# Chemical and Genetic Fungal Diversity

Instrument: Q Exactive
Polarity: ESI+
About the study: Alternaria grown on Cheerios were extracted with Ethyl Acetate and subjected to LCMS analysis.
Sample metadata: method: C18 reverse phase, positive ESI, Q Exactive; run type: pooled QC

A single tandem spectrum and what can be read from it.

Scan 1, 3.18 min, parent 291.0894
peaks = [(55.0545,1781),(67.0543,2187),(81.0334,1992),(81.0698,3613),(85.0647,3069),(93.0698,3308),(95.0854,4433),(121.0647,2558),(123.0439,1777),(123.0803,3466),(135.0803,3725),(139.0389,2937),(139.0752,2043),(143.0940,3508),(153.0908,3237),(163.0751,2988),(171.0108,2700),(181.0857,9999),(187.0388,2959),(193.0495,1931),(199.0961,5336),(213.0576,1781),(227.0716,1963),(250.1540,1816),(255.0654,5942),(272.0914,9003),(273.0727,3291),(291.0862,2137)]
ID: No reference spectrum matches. Formula: undetermined. By mass alone: 139.0389 C7H7O3+, 135.0803 C9H11O+, 123.0803 C8H11O+, 121.0647 C8H9O+, 95.0854 C7H11+, 93.0698 C7H9+, 85.0647 C5H9O+, 81.0698 C6H9+.
